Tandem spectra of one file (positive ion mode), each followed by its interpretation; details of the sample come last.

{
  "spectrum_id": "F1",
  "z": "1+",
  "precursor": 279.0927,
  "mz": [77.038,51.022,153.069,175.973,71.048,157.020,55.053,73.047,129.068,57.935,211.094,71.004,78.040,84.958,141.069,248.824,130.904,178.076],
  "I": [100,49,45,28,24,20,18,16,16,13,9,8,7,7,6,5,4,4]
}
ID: The ion is C18H16OP+. This scan alone may not settle the call. Retention time: 4.7 min.

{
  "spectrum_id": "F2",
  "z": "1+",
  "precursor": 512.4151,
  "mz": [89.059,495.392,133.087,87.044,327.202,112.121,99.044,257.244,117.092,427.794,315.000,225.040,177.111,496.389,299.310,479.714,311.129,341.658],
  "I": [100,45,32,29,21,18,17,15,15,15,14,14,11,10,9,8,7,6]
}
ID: Best ion formula, uncertain: C26H58NO8+. (p = 0.68). Retention time: 4.7 min.
Candidates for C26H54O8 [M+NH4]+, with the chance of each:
Dodecylheptaglycol, CCCCCCCCCCCCOCCOCCOCCOCCOCCOCCOCCO (0.46)
other (0.54)
Peaks:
327.202 C14H31O8+ (loss of C12H27N)
177.111 C8H17O4+
133.087 C6H13O3+
117.092 C6H13O2+
99.044 C5H7O2+
89.059 C4H9O2+
87.044 C4H7O2+

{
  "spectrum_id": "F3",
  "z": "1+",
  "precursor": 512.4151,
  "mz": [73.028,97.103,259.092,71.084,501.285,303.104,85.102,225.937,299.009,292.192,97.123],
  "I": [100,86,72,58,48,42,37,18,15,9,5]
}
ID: Best ion formula, uncertain: C26H58NO8+. Some main peaks are unassigned, so the spectrum may be mixed. Retention time: 4.7 min.

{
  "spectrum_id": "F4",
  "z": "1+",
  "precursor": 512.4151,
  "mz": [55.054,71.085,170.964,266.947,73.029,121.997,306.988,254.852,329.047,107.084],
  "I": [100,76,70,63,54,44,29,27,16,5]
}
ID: The ion is C26H58NO8+. This scan alone may not settle the call. Some main peaks are unassigned, so the spectrum may be mixed. Retention time: 4.7 min.

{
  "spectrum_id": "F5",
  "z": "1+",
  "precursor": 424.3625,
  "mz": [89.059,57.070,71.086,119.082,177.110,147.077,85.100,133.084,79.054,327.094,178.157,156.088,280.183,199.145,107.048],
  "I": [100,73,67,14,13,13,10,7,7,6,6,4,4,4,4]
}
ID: [M+NH4]+ of C22H46O6; probably Laureth-5, CCCCCCCCCCCCOCCOCCOCCOCCOCCO or a near isomer. Likely class: Organooxygen compounds. This scan alone may not settle the call. (p = 0.71). Retention time: 4.7 min.
Candidates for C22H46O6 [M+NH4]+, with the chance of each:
Laureth-5, CCCCCCCCCCCCOCCOCCOCCOCCOCCO (0.40)
CCCCCCCCCCC(C)OCCOCCOCCOCCOCCO (0.13)
CCCCCCCCCC(CC)OCCOCCOCCOCCOCCO (0.07)
CCCCCCCC(CCCC)OCCOCCOCCOCCOCCO (0.03)
other (0.37)
Peaks:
79.054 C6H7+
71.086 C5H11+
57.070 C4H9+

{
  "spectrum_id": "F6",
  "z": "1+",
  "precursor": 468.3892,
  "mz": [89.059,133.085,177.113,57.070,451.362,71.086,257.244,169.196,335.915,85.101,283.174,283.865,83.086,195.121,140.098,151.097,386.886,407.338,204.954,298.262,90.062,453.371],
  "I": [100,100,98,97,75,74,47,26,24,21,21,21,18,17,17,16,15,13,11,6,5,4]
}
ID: [M+NH4]+ of C24H50O7; a weak lead is Hexaethylene glycol monododecyl ether, CCCCCCCCCCCCOCCOCCOCCOCCOCCOCCO or something close to it. (p = 0.58). Retention time: 4.7 min.
Candidates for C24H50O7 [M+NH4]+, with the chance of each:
Hexaethylene glycol monododecyl ether, CCCCCCCCCCCCOCCOCCOCCOCCOCCOCCO (0.58)
other (0.42)
Peaks:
451.362 C24H51O7+ (loss of NH3)
407.338 C22H47O6+ (loss of C2H7NO)
283.174 C12H27O7+ (loss of C12H27N)
151.097 C6H15O4+
85.101 C6H13+
83.086 C6H11+
71.086 C5H11+
57.070 C4H9+

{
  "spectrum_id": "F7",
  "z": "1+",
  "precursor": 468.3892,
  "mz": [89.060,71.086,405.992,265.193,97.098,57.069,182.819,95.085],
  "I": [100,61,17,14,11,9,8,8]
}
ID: Ion C24H54NO7+, likely [M+NH4]+ of C24H50O7; structure open. (p = 0.75). Retention time: 4.8 min.
Candidates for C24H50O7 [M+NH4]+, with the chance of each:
Hexaethylene glycol monododecyl ether, CCCCCCCCCCCCOCCOCCOCCOCCOCCOCCO (0.39)
other (0.61)
Peaks:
95.085 C7H11+
71.086 C5H11+
57.069 C4H9+

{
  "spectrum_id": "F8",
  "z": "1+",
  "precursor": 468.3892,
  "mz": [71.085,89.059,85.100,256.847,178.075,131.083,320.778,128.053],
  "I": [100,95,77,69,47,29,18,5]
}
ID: Best ion formula, uncertain: C24H54NO7+. (p = 0.69). Retention time: 4.8 min.
Candidates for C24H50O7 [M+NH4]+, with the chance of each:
Hexaethylene glycol monododecyl ether, CCCCCCCCCCCCOCCOCCOCCOCCOCCOCCO (0.39)
other (0.61)
Peaks:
85.100 C6H13+
71.085 C5H11+

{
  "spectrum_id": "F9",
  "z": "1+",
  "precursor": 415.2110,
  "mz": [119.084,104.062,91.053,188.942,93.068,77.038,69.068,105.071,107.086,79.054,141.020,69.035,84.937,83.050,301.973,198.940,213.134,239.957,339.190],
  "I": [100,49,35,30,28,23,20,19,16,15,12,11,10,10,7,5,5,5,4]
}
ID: Best ion formula, uncertain: C24H31O6+. Retention time: 4.8 min.

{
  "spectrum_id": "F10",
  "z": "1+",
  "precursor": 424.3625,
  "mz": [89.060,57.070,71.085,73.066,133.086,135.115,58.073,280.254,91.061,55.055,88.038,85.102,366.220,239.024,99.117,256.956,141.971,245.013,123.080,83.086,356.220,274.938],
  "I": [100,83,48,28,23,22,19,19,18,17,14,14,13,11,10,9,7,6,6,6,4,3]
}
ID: [M+NH4]+ of C22H46O6; probably Laureth-5, CCCCCCCCCCCCOCCOCCOCCOCCOCCO or a near isomer. (p = 0.89). Retention time: 4.8 min.
Candidates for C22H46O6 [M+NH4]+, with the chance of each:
Laureth-5, CCCCCCCCCCCCOCCOCCOCCOCCOCCO (0.42)
CCCCCCCCC(C)CCOCCOCCOCCOCCOCCO (0.05)
CCCCCCC(C)CCCCOCCOCCOCCOCCOCCO (0.04)
CCCCCC(C)CCCCCOCCOCCOCCOCCOCCO (0.04)
other (0.45)
Peaks:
123.080 C8H11O+
99.117 C7H15+
85.102 C6H13+
83.086 C6H11+
73.066 C4H9O+
71.085 C5H11+
57.070 C4H9+

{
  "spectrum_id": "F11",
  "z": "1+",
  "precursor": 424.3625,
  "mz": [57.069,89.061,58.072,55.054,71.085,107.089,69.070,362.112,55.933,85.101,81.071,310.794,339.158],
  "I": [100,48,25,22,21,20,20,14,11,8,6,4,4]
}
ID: [M+NH4]+ of C22H46O6; a weak lead is Laureth-5, CCCCCCCCCCCCOCCOCCOCCOCCOCCO or something close to it. This scan alone may not settle the call. (p = 0.53). Retention time: 4.8 min.
Candidates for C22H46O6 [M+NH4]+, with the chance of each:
Laureth-5, CCCCCCCCCCCCOCCOCCOCCOCCOCCO (0.53)
other (0.47)
Peaks:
85.101 C6H13+
81.071 C6H9+
71.085 C5H11+
69.070 C5H9+
57.069 C4H9+
55.054 C4H7+

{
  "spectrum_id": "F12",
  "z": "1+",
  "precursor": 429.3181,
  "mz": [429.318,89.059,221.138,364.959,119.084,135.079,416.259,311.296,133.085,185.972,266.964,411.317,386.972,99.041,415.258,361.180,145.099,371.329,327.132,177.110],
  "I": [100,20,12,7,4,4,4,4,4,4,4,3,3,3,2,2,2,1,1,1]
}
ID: [M+Na]+ of C22H46O6; a weak lead is Laureth-5, CCCCCCCCCCCCOCCOCCOCCOCCOCCO or something close to it. Likely class: Organooxygen compounds. Another ion of the same compound would help confirm this. (p = 0.53). Retention time: 4.8 min.
Peaks:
429.318 C22H46NaO6+ precursor
311.296 C20H39O2+ (loss of C2H7NaO4)
119.084 C9H11+
99.041 C3H8NaO2+

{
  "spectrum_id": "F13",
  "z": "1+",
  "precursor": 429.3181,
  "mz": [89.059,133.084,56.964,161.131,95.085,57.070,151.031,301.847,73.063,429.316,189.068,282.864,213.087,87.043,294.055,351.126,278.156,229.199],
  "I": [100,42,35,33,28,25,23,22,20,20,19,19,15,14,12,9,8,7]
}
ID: The ion is C22H46NaO6+. Another ion of the same compound would help confirm this. Retention time: 4.8 min.

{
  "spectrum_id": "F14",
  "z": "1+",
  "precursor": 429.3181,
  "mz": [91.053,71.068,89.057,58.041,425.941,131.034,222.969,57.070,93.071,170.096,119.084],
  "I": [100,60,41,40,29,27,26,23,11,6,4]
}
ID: Best ion formula, uncertain: C22H46NaO6+. Another ion of the same compound would help confirm this. Retention time: 4.8 min.

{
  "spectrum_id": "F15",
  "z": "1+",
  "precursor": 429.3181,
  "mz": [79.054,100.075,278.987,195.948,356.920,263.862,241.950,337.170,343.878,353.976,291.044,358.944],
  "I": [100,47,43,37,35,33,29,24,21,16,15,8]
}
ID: Best ion formula, uncertain: C22H46NaO6+. Another ion of the same compound would help confirm this. Some main peaks are unassigned, so the spectrum may be mixed. Retention time: 4.8 min.

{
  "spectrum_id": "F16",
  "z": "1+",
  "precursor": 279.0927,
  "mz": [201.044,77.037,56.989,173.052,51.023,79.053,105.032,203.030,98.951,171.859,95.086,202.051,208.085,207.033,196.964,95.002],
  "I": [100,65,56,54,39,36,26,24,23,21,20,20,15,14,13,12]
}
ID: The ion is C18H16OP+. Retention time: 4.8 min.

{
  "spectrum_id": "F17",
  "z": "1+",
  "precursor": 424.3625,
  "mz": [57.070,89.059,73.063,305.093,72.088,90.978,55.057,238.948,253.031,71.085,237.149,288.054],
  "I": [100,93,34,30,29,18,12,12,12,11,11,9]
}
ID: [M+NH4]+ of C22H46O6; a weak lead is Laureth-5, CCCCCCCCCCCCOCCOCCOCCOCCOCCO or something close to it. (p = 0.70). Retention time: 4.8 min.
Candidates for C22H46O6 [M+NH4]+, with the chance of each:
Laureth-5, CCCCCCCCCCCCOCCOCCOCCOCCOCCO (0.70)
other (0.30)
Peaks:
71.085 C5H11+
57.070 C4H9+

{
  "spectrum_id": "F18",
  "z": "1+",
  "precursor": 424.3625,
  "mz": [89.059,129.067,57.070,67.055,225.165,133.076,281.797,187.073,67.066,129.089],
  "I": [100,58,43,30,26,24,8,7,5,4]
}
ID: [M+NH4]+ of C22H46O6; a weak lead is Laureth-5, CCCCCCCCCCCCOCCOCCOCCOCCOCCO or something close to it. (p = 0.51). Retention time: 4.8 min.
Candidates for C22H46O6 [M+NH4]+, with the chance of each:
Laureth-5, CCCCCCCCCCCCOCCOCCOCCOCCOCCO (0.51)
other (0.49)
Peaks:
67.055 C5H7+
57.070 C4H9+

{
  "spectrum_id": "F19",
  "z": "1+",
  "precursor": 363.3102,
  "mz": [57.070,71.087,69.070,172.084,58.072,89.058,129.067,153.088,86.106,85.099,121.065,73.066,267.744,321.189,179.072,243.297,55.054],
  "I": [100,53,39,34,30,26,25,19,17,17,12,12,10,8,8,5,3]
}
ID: Ion C20H43O5+, likely [M+H]+ of C20H42O5; structure open. Some main peaks are unassigned, so the spectrum may be mixed. Retention time: 4.8 min.

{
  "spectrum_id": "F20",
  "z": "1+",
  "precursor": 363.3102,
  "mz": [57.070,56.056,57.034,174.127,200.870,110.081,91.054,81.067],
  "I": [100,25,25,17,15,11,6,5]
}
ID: Best ion formula, uncertain: C20H43O5+. (p = 0.63). Retention time: 4.8 min.
Candidates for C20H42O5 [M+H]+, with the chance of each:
3,6,9,12-Tetraoxatetracosan-1-ol, CCCCCCCCCCCCOCCOCCOCCOCCO (0.08)
4-[4-[4-[4-(2-methylpropoxy)butoxy]butoxy]butoxy]butan-1-ol, CC(C)COCCCCOCCCCOCCCCOCCCCO (0.04)
other (0.88)
Peaks:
91.054 C7H7+
57.070 C4H9+
57.034 C3H5O+

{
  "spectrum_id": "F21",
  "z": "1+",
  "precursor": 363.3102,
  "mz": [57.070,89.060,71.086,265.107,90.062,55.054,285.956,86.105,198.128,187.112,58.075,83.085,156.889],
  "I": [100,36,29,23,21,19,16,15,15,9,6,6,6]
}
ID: Ion C20H43O5+, likely [M+H]+ of C20H42O5; structure open. Likely class: Organooxygen compounds. (p = 0.88). Retention time: 4.8 min.
Candidates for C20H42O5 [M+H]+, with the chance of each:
3,6,9,12-Tetraoxatetracosan-1-ol, CCCCCCCCCCCCOCCOCCOCCOCCO (0.12)
other (0.88)
Peaks:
83.085 C6H11+
71.086 C5H11+
57.070 C4H9+
55.054 C4H7+

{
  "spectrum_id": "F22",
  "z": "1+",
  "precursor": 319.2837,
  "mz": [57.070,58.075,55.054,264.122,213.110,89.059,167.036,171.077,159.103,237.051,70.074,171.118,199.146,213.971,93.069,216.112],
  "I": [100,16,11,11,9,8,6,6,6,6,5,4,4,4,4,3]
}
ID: Ion C18H39O4+, likely [M+H]+ of C18H38O4; structure open. (p = 0.76). Retention time: 4.8 min.
Candidates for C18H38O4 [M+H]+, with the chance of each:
Triethylene Glycol Monododecyl Ether, CCCCCCCCCCCCOCCOCCOCCO (0.30)
other (0.70)
Peaks:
57.070 C4H9+
55.054 C4H7+

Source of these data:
MS platform: 6545 Q-TOF LC/MS
Run type: blank
Method: Agilent 6545 Q-TOF LC/MS
Title: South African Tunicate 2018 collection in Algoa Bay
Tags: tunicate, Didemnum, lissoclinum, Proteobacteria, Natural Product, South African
